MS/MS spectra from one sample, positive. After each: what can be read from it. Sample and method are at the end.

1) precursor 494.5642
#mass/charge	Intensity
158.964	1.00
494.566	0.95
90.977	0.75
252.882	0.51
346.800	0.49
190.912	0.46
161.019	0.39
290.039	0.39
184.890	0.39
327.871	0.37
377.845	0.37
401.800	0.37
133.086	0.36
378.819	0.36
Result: Likely inorganic or metal-containing ion. Retention time: 9.6 min.

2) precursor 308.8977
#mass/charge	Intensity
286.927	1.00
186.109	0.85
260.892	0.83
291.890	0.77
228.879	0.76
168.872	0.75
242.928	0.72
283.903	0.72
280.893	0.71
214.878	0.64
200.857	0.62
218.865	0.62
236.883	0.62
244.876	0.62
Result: Likely inorganic or metal-containing ion. Retention time: 10.0 min.

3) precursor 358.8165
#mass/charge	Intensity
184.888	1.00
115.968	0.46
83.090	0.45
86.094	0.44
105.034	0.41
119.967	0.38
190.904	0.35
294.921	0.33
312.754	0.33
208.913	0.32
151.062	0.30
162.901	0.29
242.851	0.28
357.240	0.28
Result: Likely inorganic or metal-containing ion. Retention time: 8.9 min.

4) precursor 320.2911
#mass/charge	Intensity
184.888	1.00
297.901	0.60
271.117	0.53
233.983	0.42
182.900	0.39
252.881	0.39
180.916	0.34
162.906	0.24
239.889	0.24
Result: Ion formula probably C19H39NNaO+. This ion alone may not settle the call. Some main peaks are unassigned, so the spectrum may be mixed. Retention time: 8.6 min.

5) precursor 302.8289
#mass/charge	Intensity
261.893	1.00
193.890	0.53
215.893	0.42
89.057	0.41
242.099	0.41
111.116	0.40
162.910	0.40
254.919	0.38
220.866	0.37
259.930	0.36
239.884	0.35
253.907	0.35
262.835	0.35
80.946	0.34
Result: Likely inorganic or metal-containing ion. Retention time: 8.9 min.

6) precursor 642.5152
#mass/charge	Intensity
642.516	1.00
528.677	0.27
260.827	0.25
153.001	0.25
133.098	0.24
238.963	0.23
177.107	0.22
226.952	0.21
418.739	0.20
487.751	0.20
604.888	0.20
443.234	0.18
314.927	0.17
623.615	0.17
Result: No confident match or formula. Retention time: 7.9 min.

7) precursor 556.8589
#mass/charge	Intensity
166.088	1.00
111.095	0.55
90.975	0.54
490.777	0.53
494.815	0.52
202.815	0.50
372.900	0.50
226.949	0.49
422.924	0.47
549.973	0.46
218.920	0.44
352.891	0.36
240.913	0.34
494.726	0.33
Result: Likely inorganic or metal-containing ion. Retention time: 9.9 min.

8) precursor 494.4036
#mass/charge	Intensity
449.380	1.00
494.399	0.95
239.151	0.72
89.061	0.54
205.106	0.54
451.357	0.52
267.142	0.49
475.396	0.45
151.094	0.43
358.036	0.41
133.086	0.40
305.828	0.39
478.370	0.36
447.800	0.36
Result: Neutral losses: CH3NO to 449.380. Retention time: 8.4 min.

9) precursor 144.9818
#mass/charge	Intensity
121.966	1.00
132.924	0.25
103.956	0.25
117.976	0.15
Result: Likely inorganic or metal-containing ion. This scan alone may not settle the call. Retention time: 8.9 min.

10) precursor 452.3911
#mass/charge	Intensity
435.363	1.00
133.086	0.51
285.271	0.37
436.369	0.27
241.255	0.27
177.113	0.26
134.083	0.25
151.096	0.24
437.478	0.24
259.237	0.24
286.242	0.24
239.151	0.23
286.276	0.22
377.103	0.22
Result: Neutral losses: NH3 to 435.363. Retention time: 7.6 min.

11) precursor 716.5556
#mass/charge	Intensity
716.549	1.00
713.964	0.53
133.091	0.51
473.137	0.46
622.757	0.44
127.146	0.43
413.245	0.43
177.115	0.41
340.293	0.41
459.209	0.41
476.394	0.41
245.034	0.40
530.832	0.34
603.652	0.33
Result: Ion formula probably C36H78NO12+. This scan alone may not settle the call. Some main peaks are unassigned, so the spectrum may be mixed. Retention time: 7.5 min.

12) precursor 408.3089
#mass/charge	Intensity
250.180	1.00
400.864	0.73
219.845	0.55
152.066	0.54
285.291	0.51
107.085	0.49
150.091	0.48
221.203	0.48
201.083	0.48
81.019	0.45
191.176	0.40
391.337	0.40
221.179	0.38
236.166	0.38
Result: No annotation. Retention time: 7.8 min.

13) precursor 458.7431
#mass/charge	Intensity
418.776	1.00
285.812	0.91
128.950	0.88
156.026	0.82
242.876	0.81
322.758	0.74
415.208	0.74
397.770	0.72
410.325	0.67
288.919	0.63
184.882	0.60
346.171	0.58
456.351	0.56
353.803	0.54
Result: Likely inorganic or metal-containing ion. Retention time: 9.4 min.

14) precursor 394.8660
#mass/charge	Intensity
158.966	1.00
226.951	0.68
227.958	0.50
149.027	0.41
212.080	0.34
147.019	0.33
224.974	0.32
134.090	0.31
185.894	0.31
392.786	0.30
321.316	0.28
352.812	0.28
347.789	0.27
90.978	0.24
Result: Likely inorganic or metal-containing ion. Retention time: 9.9 min.

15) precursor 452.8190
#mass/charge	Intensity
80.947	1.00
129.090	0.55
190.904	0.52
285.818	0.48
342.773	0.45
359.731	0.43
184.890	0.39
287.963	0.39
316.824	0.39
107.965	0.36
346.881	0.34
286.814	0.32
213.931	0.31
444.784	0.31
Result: Likely inorganic or metal-containing ion. Retention time: 9.5 min.

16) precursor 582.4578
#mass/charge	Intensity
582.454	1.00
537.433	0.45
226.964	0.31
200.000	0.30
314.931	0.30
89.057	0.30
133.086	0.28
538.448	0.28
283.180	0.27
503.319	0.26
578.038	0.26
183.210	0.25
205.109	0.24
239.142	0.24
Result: Not annotated. Retention time: 8.3 min.

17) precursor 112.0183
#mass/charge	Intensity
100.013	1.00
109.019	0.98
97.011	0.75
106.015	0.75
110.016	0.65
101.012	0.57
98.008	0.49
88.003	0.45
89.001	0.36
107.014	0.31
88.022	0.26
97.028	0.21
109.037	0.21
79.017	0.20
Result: No confident match or formula. Retention time: 10.0 min.

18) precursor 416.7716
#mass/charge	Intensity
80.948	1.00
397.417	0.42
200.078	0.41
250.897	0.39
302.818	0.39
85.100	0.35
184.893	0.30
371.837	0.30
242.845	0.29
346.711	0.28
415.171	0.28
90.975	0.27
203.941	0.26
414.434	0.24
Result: Likely inorganic or metal-containing ion. Retention time: 9.8 min.

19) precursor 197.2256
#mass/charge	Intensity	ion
85.100	1.00	C6H13+ (loss of C8H16)
80.944	0.19
92.539	0.10
127.246	0.08
74.868	0.06
85.143	0.03
Result: The ion is C14H29+. This scan alone may not settle the call. Retention time: 7.6 min.

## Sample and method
Species: Homo sapiens
MS platform: maXis
Extract: ethanol-water (1:1)
Material: skin swab
Method: C18 reverse phase, ESI positive, maXis
Clinical group: healthy
Title: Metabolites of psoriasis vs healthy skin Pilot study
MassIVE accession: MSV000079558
